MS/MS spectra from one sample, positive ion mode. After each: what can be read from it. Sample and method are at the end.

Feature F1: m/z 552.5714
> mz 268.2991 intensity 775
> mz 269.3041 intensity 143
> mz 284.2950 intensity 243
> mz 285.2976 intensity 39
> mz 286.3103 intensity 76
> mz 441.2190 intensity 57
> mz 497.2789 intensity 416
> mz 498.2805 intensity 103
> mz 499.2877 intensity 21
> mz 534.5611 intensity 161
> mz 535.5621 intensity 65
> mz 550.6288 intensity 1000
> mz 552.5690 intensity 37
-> C36H74NO2+; most likely C36H73NO2 as [M+H]+. No structure assigned. Much of the strong signal is not assigned to this ion. Observed at 9.8 min.

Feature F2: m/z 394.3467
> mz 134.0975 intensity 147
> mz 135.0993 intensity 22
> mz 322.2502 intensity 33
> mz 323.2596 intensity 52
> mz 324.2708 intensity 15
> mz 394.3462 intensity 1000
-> Composition C28H44N+; not identified further. A better scan would help confirm this. Observed at 9.8 min.

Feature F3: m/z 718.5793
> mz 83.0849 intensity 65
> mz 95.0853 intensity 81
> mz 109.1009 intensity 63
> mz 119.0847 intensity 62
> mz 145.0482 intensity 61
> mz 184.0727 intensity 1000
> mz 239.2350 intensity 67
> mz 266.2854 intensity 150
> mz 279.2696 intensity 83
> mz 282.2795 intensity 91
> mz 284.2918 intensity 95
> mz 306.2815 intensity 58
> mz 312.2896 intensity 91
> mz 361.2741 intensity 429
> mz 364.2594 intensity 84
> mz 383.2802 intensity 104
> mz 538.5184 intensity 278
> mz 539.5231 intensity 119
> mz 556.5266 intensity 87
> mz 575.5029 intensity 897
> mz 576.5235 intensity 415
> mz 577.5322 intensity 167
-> Precursor loses C6H12O6 to 538.5184. Fragments with one fitting formula: 119.0847 C9H11+, 109.1009 C8H13+, 95.0853 C7H11+, 83.0849 C6H11+. Observed at 9.9 min.

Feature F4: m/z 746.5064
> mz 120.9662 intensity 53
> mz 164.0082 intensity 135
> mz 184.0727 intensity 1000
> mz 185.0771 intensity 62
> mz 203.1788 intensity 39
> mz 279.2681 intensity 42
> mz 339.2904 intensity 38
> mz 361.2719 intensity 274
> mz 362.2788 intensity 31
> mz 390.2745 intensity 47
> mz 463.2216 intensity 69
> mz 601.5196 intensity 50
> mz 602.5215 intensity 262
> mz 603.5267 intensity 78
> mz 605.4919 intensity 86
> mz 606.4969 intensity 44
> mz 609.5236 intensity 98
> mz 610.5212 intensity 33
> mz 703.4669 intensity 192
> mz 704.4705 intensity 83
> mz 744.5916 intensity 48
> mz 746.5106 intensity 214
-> Best ion formula, uncertain: C41H74NNaO7P+. Confidence 0.59. Observed at 9.9 min.
Annotated peaks: 164.0082 = C2H8NNaO4P+ | 279.2681 = C19H35O+ | 463.2216 = C23H37NaO6P+ | 601.5196 = C39H69O4+ | 703.4669 = C39H69NaO7P+ loss of C2H5N | 746.5106 = C41H74NNaO7P+ (precursor)

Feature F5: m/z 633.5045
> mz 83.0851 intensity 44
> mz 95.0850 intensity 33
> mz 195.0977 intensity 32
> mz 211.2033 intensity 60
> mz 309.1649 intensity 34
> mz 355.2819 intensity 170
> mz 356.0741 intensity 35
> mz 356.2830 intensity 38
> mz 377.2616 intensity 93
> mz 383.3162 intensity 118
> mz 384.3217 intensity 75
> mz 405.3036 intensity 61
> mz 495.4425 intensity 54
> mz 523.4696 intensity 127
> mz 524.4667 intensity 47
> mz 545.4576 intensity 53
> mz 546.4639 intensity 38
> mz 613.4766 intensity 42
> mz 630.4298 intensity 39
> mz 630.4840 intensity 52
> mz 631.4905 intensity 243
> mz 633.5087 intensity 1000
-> Composition C37H70NaO6+; not identified further. Confidence 0.99. Observed at 9.9 min.
Annotated peaks: 83.0851 = C6H11+ | 95.0850 = C7H11+ | 195.0977 = C9H16NaO3+ | 309.1649 = C15H26NaO5+ | 383.3162 = C23H43O4+ | 495.4425 = C31H59O4+ | 545.4576 = C35H61O4+ loss of C2H9NaO2 | 546.4639 = C35H62O4+• | 633.5087 = C37H70NaO6+ (precursor)

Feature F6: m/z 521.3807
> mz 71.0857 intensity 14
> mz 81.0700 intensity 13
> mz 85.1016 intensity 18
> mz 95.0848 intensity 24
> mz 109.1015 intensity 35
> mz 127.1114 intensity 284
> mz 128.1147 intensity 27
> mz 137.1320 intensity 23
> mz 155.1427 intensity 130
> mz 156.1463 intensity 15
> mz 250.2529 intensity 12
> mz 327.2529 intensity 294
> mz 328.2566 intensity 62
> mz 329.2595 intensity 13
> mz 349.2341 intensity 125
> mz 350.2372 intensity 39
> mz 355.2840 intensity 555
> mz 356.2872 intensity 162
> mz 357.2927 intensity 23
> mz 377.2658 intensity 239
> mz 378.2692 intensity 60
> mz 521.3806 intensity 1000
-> Best ion formula, uncertain: C29H54NaO6+. Observed at 10.1 min.
Annotated peaks: 95.0848 = C7H11+ | 109.1015 = C8H13+ | 127.1114 = C8H15O+ | 137.1320 = C10H17+ | 155.1427 = C10H19O+ | 327.2529 = C19H35O4+ | 349.2341 = C19H34NaO4+ | 355.2840 = C21H39O4+ | 377.2658 = C21H38NaO4+ | 521.3806 = C29H54NaO6+ (precursor)

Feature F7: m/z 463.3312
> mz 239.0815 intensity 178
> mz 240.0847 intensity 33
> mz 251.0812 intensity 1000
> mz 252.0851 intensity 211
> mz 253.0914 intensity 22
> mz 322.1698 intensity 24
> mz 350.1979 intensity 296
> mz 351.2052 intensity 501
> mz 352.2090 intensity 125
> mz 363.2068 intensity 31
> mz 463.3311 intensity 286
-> Tentatively 1,4-bis(octylamino)anthracene-9,10-dione, CCCCCCCCNc1ccc(NCCCCCCCC)c2c1C(=O)c1ccccc1C2=O or a related isomer (C30H42N2O2, [M+H]+). Confidence 0.52. Observed at 10.2 min.
Candidates for C30H42N2O2 [M+H]+, with the chance of each: 0.26 1,4-bis(octylamino)anthracene-9,10-dione, CCCCCCCCNc1ccc(NCCCCCCCC)c2c1C(=O)c1ccccc1C2=O | 0.26 1,4-bis(2-ethylhexylamino)anthracene-9,10-dione, CCCCC(CC)CNc1ccc(NCC(CC)CCCC)c2c1C(=O)c1ccccc1C2=O | 0.48 other
Annotated peaks: 239.0815 = C14H11N2O2+ | 251.0812 = C15H11N2O2+ | 350.1979 = C22H26N2O2+• | 351.2052 = C22H27N2O2+ | 463.3311 = C30H43N2O2+ (precursor)

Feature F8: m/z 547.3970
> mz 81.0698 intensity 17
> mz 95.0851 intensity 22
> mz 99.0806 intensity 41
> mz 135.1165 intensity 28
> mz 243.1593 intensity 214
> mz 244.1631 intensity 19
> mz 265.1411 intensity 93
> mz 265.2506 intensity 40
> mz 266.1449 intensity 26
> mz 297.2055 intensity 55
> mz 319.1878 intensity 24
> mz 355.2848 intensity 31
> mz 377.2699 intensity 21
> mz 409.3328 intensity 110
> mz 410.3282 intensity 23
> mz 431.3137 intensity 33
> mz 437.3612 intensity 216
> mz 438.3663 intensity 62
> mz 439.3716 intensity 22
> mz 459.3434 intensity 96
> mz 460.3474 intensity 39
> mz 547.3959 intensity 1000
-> Best ion formula, uncertain: C31H56NaO6+. Observed at 10.2 min.
Annotated peaks: 81.0698 = C6H9+ | 95.0851 = C7H11+ | 99.0806 = C6H11O+ | 135.1165 = C10H15+ | 243.1593 = C13H23O4+ | 297.2055 = C17H29O4+ | 319.1878 = C17H28NaO4+ | 355.2848 = C21H39O4+ | 377.2699 = C23H37O4+ | 431.3137 = C25H44NaO4+ | 547.3959 = C31H56NaO6+ (precursor)

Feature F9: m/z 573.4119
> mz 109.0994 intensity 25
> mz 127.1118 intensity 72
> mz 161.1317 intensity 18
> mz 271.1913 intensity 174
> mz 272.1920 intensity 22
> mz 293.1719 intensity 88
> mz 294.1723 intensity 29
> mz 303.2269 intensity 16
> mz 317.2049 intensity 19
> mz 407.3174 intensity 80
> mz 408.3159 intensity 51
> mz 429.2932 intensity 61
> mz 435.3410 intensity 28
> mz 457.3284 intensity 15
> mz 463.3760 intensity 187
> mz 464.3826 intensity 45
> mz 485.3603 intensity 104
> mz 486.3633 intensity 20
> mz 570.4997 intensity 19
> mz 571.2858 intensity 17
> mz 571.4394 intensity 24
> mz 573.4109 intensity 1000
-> Best ion formula, uncertain: C33H58NaO6+. Observed at 10.3 min.
Annotated peaks: 127.1118 = C8H15O+ | 161.1317 = C12H17+ | 271.1913 = C15H27O4+ | 303.2269 = C18H32NaO2+ | 435.3410 = C25H48NaO4+ | 457.3284 = C27H46NaO4+ | 573.4109 = C33H58NaO6+ (precursor)

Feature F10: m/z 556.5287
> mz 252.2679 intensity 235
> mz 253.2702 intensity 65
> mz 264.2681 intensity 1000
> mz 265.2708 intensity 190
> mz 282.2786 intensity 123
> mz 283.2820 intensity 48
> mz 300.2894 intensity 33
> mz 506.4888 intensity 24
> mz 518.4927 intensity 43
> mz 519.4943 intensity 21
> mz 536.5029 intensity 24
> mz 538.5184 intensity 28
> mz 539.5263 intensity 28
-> A weak lead: Cer 34:0;O3, C34H69NO4, [M+H]+. Confidence 0.59. Observed at 10.3 min.
Annotated peaks: 252.2679 = C17H34N+ | 264.2681 = C18H34N+ | 282.2786 = C18H36NO+

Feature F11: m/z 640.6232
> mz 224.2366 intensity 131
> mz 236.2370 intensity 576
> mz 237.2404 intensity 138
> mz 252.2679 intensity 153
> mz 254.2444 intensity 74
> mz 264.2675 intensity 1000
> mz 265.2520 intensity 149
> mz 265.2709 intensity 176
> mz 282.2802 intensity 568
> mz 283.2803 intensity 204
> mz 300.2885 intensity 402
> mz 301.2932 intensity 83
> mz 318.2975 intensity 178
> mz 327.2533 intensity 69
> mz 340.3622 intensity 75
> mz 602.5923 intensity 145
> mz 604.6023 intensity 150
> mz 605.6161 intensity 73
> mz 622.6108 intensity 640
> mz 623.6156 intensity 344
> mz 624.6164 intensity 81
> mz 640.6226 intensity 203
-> A weak lead: Cer 40:0;O3, C40H81NO4, [M+H]+. Confidence 0.64. Observed at 10.4 min.
Annotated peaks: 224.2366 = C15H30N+ | 236.2370 = C16H30N+ | 252.2679 = C17H34N+ | 264.2675 = C18H34N+ | 265.2520 = C18H33O+ | 300.2885 = C18H38NO2+ | 318.2975 = C18H40NO3+ | 327.2533 = C19H35O4+ | 604.6023 = C40H78NO2+ loss of 2 H2O | 622.6108 = C40H80NO3+ loss of H2O | 640.6226 = C40H82NO4+ (precursor)

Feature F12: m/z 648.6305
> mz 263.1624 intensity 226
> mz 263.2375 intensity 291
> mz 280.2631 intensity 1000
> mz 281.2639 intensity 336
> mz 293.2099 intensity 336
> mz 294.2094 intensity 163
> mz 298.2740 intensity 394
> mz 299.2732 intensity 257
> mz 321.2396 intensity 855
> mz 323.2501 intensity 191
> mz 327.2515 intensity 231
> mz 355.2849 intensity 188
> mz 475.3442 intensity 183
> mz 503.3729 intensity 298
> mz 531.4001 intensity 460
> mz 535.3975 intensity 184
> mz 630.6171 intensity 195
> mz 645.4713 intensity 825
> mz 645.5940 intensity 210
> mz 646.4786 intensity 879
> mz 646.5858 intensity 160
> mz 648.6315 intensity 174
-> Composition C42H82NO3+; not identified further. A better scan would help confirm this. Observed at 10.4 min.

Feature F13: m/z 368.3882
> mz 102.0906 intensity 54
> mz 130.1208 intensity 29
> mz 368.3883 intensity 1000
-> Best ion formula, uncertain: C24H50NO+. Confidence 0.73. Observed at 10.4 min.
Annotated peaks: 102.0906 = C5H12NO+ | 368.3883 = C24H50NO+ (precursor)

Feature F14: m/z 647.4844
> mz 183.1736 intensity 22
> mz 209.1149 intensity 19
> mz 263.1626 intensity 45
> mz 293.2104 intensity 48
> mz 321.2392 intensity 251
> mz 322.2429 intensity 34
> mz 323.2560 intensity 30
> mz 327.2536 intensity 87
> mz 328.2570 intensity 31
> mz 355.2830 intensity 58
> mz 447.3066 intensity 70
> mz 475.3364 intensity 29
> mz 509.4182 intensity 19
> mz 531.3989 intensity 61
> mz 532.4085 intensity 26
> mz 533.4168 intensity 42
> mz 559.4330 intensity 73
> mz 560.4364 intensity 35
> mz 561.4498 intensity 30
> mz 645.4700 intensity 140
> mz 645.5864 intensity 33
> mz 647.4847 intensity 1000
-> Formula candidates: C37H68NaO7+ (score 0.14, explains 88%). Observed at 10.4 min.

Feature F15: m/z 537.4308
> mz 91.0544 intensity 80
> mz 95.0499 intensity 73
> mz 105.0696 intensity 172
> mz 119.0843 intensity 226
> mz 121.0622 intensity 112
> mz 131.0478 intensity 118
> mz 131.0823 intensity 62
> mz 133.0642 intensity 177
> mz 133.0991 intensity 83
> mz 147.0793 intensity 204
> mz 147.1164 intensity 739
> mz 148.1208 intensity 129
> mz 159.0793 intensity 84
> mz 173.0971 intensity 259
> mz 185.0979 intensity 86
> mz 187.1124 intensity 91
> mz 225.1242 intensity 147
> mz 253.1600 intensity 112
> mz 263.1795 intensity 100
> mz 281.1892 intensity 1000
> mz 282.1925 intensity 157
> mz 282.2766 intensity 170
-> Fragments with one fitting formula: 147.1164 C11H15+, 105.0696 C8H9+, 95.0499 C6H7O+, 91.0544 C7H7+. Observed at 10.5 min.

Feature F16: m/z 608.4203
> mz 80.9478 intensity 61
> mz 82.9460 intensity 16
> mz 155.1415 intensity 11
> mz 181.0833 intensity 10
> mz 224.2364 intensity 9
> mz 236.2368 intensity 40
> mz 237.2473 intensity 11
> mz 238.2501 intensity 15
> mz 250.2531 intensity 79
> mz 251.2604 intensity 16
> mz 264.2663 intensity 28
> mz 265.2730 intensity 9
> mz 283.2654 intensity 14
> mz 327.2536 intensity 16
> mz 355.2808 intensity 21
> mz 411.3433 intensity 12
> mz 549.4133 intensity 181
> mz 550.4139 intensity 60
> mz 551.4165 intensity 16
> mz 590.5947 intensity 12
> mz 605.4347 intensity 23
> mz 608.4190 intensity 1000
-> Best ion formula, uncertain: C36H60NNaO3P+. Another ion of the same compound would help confirm this. Observed at 10.5 min.

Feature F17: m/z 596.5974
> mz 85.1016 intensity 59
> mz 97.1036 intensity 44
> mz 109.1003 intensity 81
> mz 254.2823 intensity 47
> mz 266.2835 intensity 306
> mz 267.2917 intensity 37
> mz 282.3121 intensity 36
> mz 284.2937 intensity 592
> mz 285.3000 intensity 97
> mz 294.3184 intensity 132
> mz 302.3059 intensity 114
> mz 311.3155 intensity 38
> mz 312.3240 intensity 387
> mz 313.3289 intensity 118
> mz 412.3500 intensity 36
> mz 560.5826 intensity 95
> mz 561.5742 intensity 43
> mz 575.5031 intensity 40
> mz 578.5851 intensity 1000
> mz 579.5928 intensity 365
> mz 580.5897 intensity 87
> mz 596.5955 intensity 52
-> Likely the lipid Cer 38:0;O2 (C38H77NO3, [M+H]+). Confidence 0.74. Observed at 10.5 min.
Annotated peaks: 85.1016 = C6H13+ | 109.1003 = C8H13+ | 254.2823 = C17H36N+ | 266.2835 = C18H36N+ | 284.2937 = C18H38NO+ | 302.3059 = C18H40NO2+ | 312.3240 = C20H42NO+ | 578.5851 = C38H76NO2+ loss of H2O | 596.5955 = C38H78NO3+ (precursor)

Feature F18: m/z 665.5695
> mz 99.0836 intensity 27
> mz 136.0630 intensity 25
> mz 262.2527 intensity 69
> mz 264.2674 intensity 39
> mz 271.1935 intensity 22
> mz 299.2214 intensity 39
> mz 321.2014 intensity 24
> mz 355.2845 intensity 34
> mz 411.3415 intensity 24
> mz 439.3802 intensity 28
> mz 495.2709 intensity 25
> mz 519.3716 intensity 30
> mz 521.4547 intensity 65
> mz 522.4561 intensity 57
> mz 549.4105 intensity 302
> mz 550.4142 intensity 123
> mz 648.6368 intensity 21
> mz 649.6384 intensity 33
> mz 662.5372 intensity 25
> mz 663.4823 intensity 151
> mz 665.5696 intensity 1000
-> Best ion formula, uncertain: C41H77O6+. Observed at 10.5 min.

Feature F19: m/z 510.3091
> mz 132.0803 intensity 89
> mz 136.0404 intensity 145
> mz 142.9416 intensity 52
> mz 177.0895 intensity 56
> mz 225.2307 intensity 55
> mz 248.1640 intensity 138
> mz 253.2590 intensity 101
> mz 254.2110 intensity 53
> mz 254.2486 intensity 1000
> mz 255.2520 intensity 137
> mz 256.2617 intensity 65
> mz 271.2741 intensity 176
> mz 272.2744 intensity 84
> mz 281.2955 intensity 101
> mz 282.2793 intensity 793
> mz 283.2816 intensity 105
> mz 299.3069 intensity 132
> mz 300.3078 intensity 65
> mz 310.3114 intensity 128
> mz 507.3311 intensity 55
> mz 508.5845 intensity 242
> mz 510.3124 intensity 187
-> Best ion formula, uncertain: C33H40N3O2+. A better scan would help confirm this. Observed at 10.6 min.

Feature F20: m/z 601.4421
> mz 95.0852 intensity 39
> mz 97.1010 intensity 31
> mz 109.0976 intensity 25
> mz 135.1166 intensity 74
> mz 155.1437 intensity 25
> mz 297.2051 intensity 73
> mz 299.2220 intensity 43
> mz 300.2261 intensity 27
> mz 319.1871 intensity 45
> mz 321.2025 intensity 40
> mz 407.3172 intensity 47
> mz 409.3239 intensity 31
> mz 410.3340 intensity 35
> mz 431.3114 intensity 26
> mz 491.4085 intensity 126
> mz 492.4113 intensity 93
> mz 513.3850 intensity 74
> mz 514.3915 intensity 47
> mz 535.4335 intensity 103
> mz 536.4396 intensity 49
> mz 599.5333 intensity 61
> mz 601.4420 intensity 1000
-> Best ion formula, uncertain: C35H62NaO6+. Observed at 10.7 min.
Annotated peaks: 95.0852 = C7H11+ | 97.1010 = C7H13+ | 135.1166 = C10H15+ | 297.2051 = C17H29O4+ | 299.2220 = C17H31O4+ | 319.1871 = C17H28NaO4+ | 321.2025 = C17H30NaO4+ | 601.4420 = C35H62NaO6+ (precursor)

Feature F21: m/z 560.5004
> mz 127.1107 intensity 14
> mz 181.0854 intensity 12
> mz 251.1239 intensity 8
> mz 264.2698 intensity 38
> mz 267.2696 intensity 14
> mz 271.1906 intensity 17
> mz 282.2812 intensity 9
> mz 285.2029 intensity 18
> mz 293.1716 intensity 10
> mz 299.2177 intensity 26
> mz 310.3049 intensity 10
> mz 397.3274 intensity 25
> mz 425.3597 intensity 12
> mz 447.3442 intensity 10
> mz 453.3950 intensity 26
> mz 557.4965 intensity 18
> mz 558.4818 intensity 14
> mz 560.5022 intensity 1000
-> Best ion formula, uncertain: C36H66NO3+. A better scan would help confirm this. Observed at 10.7 min.

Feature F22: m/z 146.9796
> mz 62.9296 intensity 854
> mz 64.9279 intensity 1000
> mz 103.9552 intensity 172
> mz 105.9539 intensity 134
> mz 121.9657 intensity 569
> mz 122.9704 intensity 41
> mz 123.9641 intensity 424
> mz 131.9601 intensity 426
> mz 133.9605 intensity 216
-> Reads as inorganic or metal-containing ion. Confidence 0.80. Observed at 10.7 min.

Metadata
Source: Homo sapiens
MS platform: maXis
Preparation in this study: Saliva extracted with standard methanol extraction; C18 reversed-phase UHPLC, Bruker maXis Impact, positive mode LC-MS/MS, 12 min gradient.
Extract: methanol
Time: time point 3
Material: saliva
Dataset: SEED - Saliva Metabolomics
Keywords: SEED, Saliva
